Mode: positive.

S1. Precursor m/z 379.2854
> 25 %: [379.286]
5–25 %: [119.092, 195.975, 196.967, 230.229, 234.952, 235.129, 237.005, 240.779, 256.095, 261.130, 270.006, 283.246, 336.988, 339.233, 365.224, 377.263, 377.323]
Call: Tentative composition C23H39O4+. This scan alone may not settle the call. RT = 7.1 min

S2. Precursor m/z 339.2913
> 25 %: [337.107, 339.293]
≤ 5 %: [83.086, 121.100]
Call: Ion formula C21H39O3+; adduct and structure open. This scan alone may not settle the call. Some main peaks are unassigned, so the spectrum may be mixed. RT = 7.1 min

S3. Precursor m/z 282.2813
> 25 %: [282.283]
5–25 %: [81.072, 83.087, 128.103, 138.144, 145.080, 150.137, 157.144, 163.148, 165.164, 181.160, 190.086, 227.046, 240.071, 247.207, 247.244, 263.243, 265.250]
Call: Neutral losses: H2O + NH3 to 247.244. Low-mass fragments fit 165.164 C12H21+. Formula: undetermined. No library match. RT = 7.1 min

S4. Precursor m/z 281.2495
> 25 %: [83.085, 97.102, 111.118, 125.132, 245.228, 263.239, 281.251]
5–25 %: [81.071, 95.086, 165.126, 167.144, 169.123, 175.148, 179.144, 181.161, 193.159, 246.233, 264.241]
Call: A weak lead: FA 18:2, C18H32O2, [M+H]+. (p = 0.54). RT = 7.2 min.
Annotated peaks: 81.071 C6H9+; 83.085 C6H11+; 95.086 C7H11+; 97.102 C7H13+; 111.118 C8H15+; 125.132 C9H17+; 165.126 C11H17O+; 167.144 C11H19O+; 169.123 C10H17O2+; 179.144 C12H19O+; 193.159 C13H21O+; 245.228 C18H29+; 263.239 C18H31O+

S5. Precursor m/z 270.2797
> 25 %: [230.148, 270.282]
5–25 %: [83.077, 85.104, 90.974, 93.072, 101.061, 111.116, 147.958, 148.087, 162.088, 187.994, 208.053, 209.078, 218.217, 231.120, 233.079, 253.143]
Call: Low-mass fragments fit 111.116 C8H15+. Formula: undetermined. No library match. RT = 7.2 min

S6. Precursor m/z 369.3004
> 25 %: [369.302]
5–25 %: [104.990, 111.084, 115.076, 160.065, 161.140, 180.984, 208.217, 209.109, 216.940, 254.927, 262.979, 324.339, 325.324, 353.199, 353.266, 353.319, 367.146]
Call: Tentative composition C22H41O4+. This scan alone may not settle the call. RT = 7.2 min

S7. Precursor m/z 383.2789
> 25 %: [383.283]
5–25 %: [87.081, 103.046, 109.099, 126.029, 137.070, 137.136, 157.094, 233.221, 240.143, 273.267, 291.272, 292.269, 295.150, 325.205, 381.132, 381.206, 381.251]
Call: Tentative composition C22H39O5+. This scan alone may not settle the call. RT = 7.2 min

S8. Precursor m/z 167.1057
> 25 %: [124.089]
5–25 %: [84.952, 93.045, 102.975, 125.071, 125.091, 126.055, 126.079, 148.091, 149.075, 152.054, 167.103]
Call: Formula candidates: C10H15O2+ (score 0.09, explains 25%). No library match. RT = 7.3 min

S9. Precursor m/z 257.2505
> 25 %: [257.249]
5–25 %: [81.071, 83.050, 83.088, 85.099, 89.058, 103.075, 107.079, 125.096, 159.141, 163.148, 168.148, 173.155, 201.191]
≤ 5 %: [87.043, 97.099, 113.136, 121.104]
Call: Low-mass fragments fit 173.155 C10H21O2+. Formula: undetermined. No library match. RT = 7.5 min

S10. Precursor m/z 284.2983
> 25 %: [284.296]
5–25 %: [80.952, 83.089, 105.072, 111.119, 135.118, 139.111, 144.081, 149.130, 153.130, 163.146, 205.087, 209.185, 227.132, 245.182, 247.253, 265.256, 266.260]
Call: Formula: undetermined. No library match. RT = 7.5 min

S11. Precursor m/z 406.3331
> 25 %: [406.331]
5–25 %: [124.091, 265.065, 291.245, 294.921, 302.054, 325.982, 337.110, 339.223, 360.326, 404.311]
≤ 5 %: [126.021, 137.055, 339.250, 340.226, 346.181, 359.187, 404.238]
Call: Tentative composition C25H44NO3+. RT = 7.6 min

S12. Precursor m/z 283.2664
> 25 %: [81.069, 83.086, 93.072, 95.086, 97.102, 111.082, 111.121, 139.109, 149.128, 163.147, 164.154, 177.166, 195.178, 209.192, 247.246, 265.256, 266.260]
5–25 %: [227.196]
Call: Neutral losses: H2O to 265.256, 2 H2O to 247.246. Low-mass fragments fit 111.082 C7H11O+, 83.086 C6H11+. Formula: undetermined. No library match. RT = 7.6 min

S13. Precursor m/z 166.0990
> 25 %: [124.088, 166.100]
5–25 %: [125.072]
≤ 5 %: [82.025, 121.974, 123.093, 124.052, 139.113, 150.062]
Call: Neutral losses: C2H2O to 124.088. Low-mass fragments fit 125.072 C6H9N2O+. Formula candidates: C8H12N3O+ (score 0.14, explains 62%). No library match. RT = 7.6 min

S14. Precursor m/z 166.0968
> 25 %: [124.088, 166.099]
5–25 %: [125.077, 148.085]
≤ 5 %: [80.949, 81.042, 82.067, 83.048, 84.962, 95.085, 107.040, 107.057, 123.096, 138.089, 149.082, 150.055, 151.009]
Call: C8H12N3O+; most likely C8H11N3O as [M+H]+. No structure assigned. Likely class: Organonitrogen compounds. This scan alone may not settle the call. (p = 0.85). RT = 7.8 min.
Annotated peaks: 124.088 C6H10N3+; 166.099 precursor
Structure candidates for C8H11N3O [M+H]+, most likely first: 6% N-(2,5-dimethylpyrimidin-4-yl)acetamide, CC(=O)Nc1nc(C)ncc1C (in silico); 5% N-(2,6-dimethylpyrimidin-4-yl)acetamide, CC(=O)Nc1cc(C)nc(C)n1 (in silico); 5% N-(4,6-dimethylpyrimidin-2-yl)acetamide, CC(=O)Nc1nc(C)cc(C)n1; 84% something else

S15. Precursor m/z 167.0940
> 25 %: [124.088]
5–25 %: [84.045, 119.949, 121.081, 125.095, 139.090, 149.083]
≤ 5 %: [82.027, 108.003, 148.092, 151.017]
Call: Neutral losses: H2O to 149.083, HNCO to 124.088. Formula candidates: C7H11N4O+ (score 0.52, explains 63%). The first would be C7H10N4O as [M+H]+. Assuming C7H11N4O+: fragment formulas: 149.083 C7H9N4+, 124.088 C6H10N3+, 84.045 C4H6NO+. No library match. RT = 7.9 min

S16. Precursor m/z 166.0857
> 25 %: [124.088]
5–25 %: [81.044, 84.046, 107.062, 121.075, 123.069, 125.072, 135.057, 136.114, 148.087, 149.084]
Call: Tentative composition C9H12NO2+. This scan alone may not settle the call. (p = 0.64). RT = 7.9 min

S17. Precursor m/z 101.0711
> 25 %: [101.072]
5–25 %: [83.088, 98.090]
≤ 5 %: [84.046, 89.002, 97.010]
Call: C4H9N2O+; most likely C4H8N2O as [M+H]+. No structure assigned. RT = 8.0 min

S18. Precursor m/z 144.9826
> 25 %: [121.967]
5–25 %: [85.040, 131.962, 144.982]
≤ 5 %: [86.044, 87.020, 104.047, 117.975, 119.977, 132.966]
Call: Reads as inorganic or metal-containing ion. (p = 0.80). RT = 8.1 min

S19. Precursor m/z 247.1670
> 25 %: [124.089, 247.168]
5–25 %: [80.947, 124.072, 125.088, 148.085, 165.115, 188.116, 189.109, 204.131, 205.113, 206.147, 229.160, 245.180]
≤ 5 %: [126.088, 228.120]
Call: Tentative composition C12H19N6+. This scan alone may not settle the call. Some main peaks are unassigned, so the spectrum may be mixed. RT = 8.2 min

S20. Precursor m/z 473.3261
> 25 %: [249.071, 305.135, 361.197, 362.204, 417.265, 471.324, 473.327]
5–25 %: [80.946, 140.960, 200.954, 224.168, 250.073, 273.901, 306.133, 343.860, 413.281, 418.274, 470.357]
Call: Tentative composition C29H45O5+. Some main peaks are unassigned, so the spectrum may be mixed. RT = 8.2 min

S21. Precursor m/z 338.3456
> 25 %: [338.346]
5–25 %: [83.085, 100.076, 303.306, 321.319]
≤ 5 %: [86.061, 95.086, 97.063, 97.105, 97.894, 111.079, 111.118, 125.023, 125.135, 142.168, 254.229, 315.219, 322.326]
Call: Neutral losses: NH3 to 321.319, H2O + NH3 to 303.306. Low-mass fragments fit 111.118 C8H15+, 95.086 C7H11+, 86.061 C4H8NO+, 83.085 C6H11+. Formula: undetermined. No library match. RT = 8.3 min

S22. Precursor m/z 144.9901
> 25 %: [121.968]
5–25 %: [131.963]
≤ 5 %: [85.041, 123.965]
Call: Reads as inorganic or metal-containing ion. (p = 0.80). RT = 8.3 min

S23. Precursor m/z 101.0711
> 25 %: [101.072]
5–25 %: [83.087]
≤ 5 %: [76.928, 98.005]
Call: C4H9N2O+; most likely C4H8N2O as [M+H]+. No structure assigned. RT = 8.4 min

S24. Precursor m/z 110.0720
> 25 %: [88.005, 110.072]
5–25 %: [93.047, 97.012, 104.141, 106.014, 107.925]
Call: C5H8N3+; most likely C5H7N3 as [M+H]+. No structure assigned. RT = 8.4 min

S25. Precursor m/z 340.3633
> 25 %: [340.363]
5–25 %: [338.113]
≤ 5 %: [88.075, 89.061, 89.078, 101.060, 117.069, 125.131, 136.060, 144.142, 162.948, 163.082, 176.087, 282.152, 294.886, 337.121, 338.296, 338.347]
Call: Low-mass fragments fit 125.131 C9H17+, 88.075 C4H10NO+. Formula: undetermined. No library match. RT = 8.5 min

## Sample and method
Source: Homo sapiens
Instrument: impact
Sample metadata: clinical group: healthy; method: C18 reverse phase, ESI positive, Maxis Impact HD; time: day 12; material: feces; extract: ethanol-water (9:1)
Title: Malawi Legume Study
Tags: Stool, metabolomics
Accession: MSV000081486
